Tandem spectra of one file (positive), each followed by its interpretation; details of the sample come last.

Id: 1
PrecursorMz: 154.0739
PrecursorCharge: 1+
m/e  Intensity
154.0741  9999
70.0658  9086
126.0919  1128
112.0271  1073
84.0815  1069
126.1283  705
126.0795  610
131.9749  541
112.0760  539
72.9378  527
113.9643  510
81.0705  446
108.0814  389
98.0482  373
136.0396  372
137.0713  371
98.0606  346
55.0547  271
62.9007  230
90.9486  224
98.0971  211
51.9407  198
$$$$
Precursor loses C3H6 to 112.0271. Low-mass fragments fit 112.0760 C6H10NO+. It comes off at 119 s.

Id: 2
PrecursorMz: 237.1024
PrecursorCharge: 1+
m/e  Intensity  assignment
237.1014  9999  precursor
146.0602  2384  C9H8NO+
209.1288  1617
219.1940  406
114.0911  219
96.0808  210
219.0912  143  C15H11N2+
192.1137  133
144.0440  128  C9H6NO+
145.0528  126
178.0697  110
74.9899  96
$$$$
C15H13N2O+; most likely C15H12N2O as [M+H]+. No structure assigned. It comes off at 105 s.
Possible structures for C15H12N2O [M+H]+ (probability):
  Cc1nn(-c2ccccc2)c(=O)c2ccccc12, p=46%
  3-(anilinomethylidene)-1H-indol-2-one, O=C1Nc2ccccc2C1=CNc1ccccc1, p=8%
  other, p=46%

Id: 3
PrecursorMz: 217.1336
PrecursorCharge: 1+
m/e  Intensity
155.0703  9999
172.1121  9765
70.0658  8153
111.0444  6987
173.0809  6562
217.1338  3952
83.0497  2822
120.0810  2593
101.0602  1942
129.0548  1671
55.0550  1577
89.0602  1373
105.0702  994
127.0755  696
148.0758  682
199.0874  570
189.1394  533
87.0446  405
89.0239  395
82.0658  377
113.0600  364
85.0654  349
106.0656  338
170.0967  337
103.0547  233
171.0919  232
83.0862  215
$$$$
Ion formula C13H17N2O+; adduct and structure open. May be an in-source fragment. It comes off at 107 s.

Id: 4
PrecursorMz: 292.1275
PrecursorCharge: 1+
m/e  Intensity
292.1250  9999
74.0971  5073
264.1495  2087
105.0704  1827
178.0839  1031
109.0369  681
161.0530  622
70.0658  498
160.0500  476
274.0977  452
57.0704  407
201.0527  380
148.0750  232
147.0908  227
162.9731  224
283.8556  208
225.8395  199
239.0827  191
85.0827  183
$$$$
Low-mass fragments fit 105.0704 C8H9+, 74.0971 C4H12N+, 70.0658 C4H8N+, 57.0704 C4H9+. It comes off at 118 s.

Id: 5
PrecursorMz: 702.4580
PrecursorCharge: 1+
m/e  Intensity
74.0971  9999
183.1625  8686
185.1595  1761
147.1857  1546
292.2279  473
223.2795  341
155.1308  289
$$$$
Ranked ion formulas (unconfirmed): C40H64NO9+ (score 0.56, explains 70%). The first would be C40H63NO9 as [M+H]+. Under C40H64NO9+: assigned ions: 292.2279 C18H30NO2+, 74.0971 C4H12N+. It comes off at 129 s.

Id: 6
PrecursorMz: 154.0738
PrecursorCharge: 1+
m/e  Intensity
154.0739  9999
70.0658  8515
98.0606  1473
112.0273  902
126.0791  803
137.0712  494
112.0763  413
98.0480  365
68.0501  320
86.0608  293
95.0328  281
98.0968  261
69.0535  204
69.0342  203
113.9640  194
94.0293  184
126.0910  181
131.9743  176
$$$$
Precursor loses C3H6 to 112.0273. Low-mass fragments fit 137.0712 C7H9N2O+, 98.0606 C5H8NO+. It comes off at 108 s.

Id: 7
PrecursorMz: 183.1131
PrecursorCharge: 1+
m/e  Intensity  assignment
138.1278  9999
183.1121  6811  precursor
74.0971  6082  C4H12N+
70.0658  5854  C4H8N+
155.1180  3403  C8H15N2O+
127.0868  2677  C6H11N2O+
155.1543  1899
86.0970  1738  C5H12N+
127.1231  935  C7H15N2+
101.0714  582  C4H9N2O+
57.0707  553  C4H9+
110.0605  532  C6H8NO+
138.0920  508  C8H12NO+
83.0498  491  C5H7O+
84.0449  488  C4H6NO+
99.0922  419  C5H11N2+
98.0605  383
69.0706  378
113.9640  346
99.0557  324
72.0814  284
82.0658  242
98.0968  219
131.9745  200
$$$$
Ion formula probably C9H15N2O2+. May be an in-source fragment. It comes off at 97 s.

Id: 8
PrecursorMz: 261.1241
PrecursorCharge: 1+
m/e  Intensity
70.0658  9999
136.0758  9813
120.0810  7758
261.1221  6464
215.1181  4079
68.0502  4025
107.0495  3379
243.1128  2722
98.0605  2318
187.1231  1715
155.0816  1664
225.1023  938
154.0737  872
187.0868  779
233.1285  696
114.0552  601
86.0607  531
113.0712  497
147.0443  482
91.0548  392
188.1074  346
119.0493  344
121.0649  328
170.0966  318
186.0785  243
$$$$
Precursor loses H2O to 243.1128, CH2O2 to 215.1181, C2H2O3 to 187.1231. Low-mass fragments fit 155.0816 C7H11N2O2+, 136.0758 C8H10NO+, 120.0810 C8H10N+, 114.0552 C5H8NO2+, 107.0495 C7H7O+, 98.0605 C5H8NO+, 86.0607 C4H8NO+. It comes off at 100 s.

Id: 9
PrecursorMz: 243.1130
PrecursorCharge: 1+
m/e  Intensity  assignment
215.1180  9999  C13H15N2O+
70.0658  7328  C4H8N+
243.1129  3403  precursor
187.1231  1431  C12H15N2+
118.0655  1049  C8H8N+
152.0581  1022  C7H8N2O2+•
91.0547  860  C7H7+
146.0600  621  C9H8NO+
68.0502  582  C4H6N+
120.0810  567  C8H10N+
125.0711  504  C6H9N2O+
160.1121  422  C11H14N+
170.0965  397
137.0711  226
$$$$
C14H15N2O2+; most likely C14H14N2O2 as [M+H]+. No structure assigned. It comes off at 97 s.
Possible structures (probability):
  O=C1NC(=Cc2ccccc2)C(=O)N2CCCC12 as [M+H]+, p=28%
  O=C1NC(C(O)c2ccccc2)C(=O)N2CCCC12 as [M+H-H2O]+, p=4%
  other, p=68%

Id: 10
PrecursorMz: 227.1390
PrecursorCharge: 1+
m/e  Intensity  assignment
86.0970  9999  C5H12N+
227.1393  3488  precursor
199.0869  3264
86.0606  1618  C4H8NO+
114.0554  1471  C5H8NO2+
114.0918  1362  C6H12NO+
181.1337  1158  C10H17N2O+
100.1126  876  C6H14N+
113.0713  814  C5H9N2O+
70.0658  701  C4H8N+
209.1068  663
157.0762  453  C10H9N2+
154.1223  437  C9H16NO+
209.1284  420  C11H17N2O2+
98.0604  333
154.1590  296
68.0500  277
125.0710  260
182.1540  231
181.0762  226
72.0450  226
181.0975  225
69.0705  221
185.1077  215
153.0659  212
153.1383  202
$$$$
C11H19N2O3+; most likely C11H18N2O3 as [M+H]+. No structure assigned. Class: Carboxylic acids and derivatives. It comes off at 103 s.
Possible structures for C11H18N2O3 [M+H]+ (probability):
  cyclo(L-Leu-L-4-Hyp), CC(C)CC1NC(=O)C2CC(O)CN2C1=O, p=15%
  CC(C)CC1NC(=O)C2C(O)CCN2C1=O, p=11%
  CCC(C)C1NC(=O)C2CC(O)CN2C1=O, p=6%
  CCC(C)C1NC(=O)C2C(O)CCN2C1=O, p=4%
  CC(C)CC1N=C(O)C2CCC(O)N2C1=O, p=3%
  other, p=61%

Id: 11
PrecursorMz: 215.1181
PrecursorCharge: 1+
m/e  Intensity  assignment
187.1230  9999  C12H15N2+
215.1179  4213  precursor
68.0502  3359  C4H6N+
120.0810  2243  C8H10N+
170.0965  987  C12H12N+
160.1121  712  C11H14N+
197.1281  564
70.0658  525  C4H8N+
169.1335  487
167.0816  473
197.0707  256
91.0547  239
130.0655  204
$$$$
Ion formula probably C13H15N2O+. It comes off at 102 s.

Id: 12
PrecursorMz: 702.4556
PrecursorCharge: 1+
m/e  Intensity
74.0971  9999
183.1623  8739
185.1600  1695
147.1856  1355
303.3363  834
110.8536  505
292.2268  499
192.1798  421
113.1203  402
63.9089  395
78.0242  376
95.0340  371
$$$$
Ranked ion formulas (unconfirmed): C38H65NNaO9+ (score 0.11, explains 52%). Low-mass fragments fit 74.0971 C4H12N+. It comes off at 97 s.

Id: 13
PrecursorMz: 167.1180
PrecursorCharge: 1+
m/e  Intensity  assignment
167.1180  9999  precursor
138.0789  2146  C7H10N2O+•
83.0610  1022  C4H7N2+
139.1231  994  C8H15N2+
97.0765  757  C5H9N2+
139.0867  727  C7H11N2O+
152.0946  666  C8H12N2O+•
70.0658  660  C4H8N+
111.0557  348  C5H7N2O+
84.9603  222
125.0713  210  C6H9N2O+
111.0920  193  C6H11N2+
149.1078  130  C9H13N2+
122.0967  123  C8H12N+
124.0633  116
137.0713  99  C7H9N2O+
84.0815  83
68.0502  75
113.0712  50
$$$$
[M+H]+ of C9H14N2O; best candidate, uncertain: CCC(C)c1nccnc1OC. Class: Diazines. It comes off at 118 s.
Possible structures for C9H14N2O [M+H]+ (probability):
  CCC(C)c1nccnc1OC, p=69%
  other, p=31%

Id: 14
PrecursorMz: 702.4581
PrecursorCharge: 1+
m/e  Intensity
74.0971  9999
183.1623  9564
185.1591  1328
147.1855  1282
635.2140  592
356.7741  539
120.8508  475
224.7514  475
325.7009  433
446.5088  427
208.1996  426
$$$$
Ranked ion formulas (unconfirmed): C40H64NO9+ (score 0.47, explains 47%). Low-mass fragments fit 74.0971 C4H12N+. It comes off at 122 s.

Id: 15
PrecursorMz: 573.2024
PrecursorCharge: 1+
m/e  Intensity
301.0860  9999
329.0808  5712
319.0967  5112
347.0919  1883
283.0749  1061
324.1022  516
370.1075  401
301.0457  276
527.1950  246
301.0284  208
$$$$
Ranked ion formulas (unconfirmed): C27H33N4O8S+ (score 0.18, explains 85%). It comes off at 107 s.

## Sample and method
Source: Bacillus subtilis
Study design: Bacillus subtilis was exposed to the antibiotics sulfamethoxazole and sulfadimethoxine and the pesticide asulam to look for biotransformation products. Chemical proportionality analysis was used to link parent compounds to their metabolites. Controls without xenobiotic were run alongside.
Treatment: untreated control
Dataset: ChemProp2-Xenobiotic Metabolism
